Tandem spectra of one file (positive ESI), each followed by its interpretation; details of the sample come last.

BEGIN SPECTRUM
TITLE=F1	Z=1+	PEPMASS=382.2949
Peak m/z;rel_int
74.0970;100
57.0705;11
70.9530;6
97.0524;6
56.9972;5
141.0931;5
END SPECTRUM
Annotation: Best ion formula, uncertain: C22H40NO4+. Estimated probability 0.52. Retention 641 s.
Peak formulas, by exact mass: 56.9972 C2HO2+; 57.0705 C4H9+; 74.0970 C4H12N+

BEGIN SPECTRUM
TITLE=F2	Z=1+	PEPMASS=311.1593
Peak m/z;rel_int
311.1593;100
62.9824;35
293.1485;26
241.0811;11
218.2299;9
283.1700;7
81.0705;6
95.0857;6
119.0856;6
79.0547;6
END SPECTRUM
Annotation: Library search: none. No formula scored well. Losses from the precursor: H2O to 293.1485. Fragments with one fitting formula: 119.0856 C9H11+, 95.0857 C7H11+, 81.0705 C6H9+, 79.0547 C6H7+. Retention 649 s.

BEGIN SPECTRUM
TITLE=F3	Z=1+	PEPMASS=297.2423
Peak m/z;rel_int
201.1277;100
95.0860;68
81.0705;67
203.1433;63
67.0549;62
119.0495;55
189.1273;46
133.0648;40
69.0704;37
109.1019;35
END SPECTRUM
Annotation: Ion formula C18H33O3+; adduct and structure open. Estimated probability 0.99. Retention 645 s.
Peak formulas, by exact mass: 67.0549 C5H7+; 69.0704 C5H9+; 81.0705 C6H9+; 95.0860 C7H11+; 109.1019 C8H13+ (loss of C10H20O3); 119.0495 C8H7O+ (loss of C10H26O2); 133.0648 C9H9O+ (loss of C9H24O2)

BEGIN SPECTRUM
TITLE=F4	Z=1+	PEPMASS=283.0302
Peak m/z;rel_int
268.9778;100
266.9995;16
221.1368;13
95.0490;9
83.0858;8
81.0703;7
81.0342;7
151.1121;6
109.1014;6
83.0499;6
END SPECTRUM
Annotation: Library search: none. No formula scored well. Fragments with one fitting formula: 81.0703 C6H9+. Retention 648 s.

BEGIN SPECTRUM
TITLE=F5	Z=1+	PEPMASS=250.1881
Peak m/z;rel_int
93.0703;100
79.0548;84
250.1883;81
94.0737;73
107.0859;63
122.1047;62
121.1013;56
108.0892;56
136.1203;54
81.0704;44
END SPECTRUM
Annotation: Ion formula C16H25O2+; adduct and structure open. What was isolated is the M+1 isotope of that ion. Estimated probability 0.94. Retention 646 s.

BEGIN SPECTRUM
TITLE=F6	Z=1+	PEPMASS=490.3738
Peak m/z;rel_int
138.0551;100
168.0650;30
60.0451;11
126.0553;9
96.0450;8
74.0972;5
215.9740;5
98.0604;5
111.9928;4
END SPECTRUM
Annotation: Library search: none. No formula scored well. Fragments with one fitting formula: 138.0551 C7H8NO2+, 126.0553 C6H8NO2+, 96.0450 C5H6NO+. Retention 641 s.

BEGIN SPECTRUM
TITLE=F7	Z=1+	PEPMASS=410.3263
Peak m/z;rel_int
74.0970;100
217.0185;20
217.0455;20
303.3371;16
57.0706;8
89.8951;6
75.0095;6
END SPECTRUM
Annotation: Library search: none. Candidate ion formulas, none certain: C24H44NO4+ (33% of fragment height). Fragments with one fitting formula: 74.0970 C4H12N+. Retention 643 s.

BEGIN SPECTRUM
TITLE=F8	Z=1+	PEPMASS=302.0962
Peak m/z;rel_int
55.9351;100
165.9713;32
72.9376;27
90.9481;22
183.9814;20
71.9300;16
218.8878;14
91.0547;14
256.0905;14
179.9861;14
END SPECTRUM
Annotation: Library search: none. No formula scored well. Losses from the precursor: CH2O2 to 256.0905. Fragments with one fitting formula: 91.0547 C7H7+. Retention 648 s.

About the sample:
Species: Calothrix sp. PCC 6303
Instrument: Q Exactive HF
Extract: solid phase extraction
Setting: shaking flask culture
Material: culture supernatant
Data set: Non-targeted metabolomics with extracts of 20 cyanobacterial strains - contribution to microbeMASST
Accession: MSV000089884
